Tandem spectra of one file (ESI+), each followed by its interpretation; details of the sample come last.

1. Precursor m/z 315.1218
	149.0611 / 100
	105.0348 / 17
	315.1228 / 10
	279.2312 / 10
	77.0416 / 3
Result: The ion is C18H19O5+. Another ion of the same compound would help confirm this. It comes off at 0.6 min.

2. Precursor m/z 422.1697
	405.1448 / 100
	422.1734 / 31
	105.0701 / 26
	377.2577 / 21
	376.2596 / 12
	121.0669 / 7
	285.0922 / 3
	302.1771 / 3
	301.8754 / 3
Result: Neutral losses: NH3 to 405.1448. Tentative formulas, best first: C20H25FN3O6+ (score 0.56, explains 65%). Under C20H25FN3O6+: fragments: 405.1448 C20H22FN2O6+, 121.0669 C5H10FO2+. It comes off at 0.8 min.

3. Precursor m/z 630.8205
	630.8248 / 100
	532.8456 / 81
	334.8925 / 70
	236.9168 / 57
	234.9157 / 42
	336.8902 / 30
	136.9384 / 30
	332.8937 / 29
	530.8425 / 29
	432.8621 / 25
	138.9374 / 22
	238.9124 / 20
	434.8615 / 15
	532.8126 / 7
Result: Likely inorganic or metal-containing ion. (p = 0.80). It comes off at 0.4 min.

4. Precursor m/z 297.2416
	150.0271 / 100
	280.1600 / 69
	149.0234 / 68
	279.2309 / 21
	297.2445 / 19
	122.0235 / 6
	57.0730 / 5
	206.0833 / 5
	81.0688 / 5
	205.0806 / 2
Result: Ion formula probably C18H33O3+. The call may need more than this one scan. Some main peaks are unassigned, so the spectrum may be mixed. It comes off at 1.1 min.

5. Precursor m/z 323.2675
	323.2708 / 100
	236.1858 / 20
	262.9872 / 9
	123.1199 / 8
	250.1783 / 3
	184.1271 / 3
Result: Ion formula probably C19H35N2O2+. A better scan would help confirm this. It comes off at 0.5 min.

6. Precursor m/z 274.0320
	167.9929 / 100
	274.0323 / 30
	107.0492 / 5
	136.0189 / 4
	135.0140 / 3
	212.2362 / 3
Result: Tentative formulas, best first: C11H9NNaO6+ (score 0.09, explains 74%). It comes off at 0.8 min.

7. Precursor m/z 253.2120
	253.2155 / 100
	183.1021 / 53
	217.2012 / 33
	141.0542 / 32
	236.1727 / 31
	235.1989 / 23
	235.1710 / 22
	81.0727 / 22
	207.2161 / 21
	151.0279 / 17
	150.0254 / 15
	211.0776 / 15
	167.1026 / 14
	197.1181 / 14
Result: Unknown. It comes off at 0.7 min.

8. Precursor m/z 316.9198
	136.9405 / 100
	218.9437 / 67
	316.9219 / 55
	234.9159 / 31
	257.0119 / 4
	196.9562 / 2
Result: Probably not a sample metabolite as such: salt cluster ion, C4H9O8PNaK2+. (p = 0.97). It comes off at 0.4 min.

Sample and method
Species: Homo sapiens
Treatment: one hour after acute exercise
Material: subcutaneous adipose tissue
Method: QTOF positive mode
Study: Metabolomics Workbench ST000777 - GNPS - Metabolic Adaptations to Chronic and Acute Exercise in Overweight Adults (ATX-Study) preliminary data
Tags: Metabolomics Workbench, ST000777, MS analysis
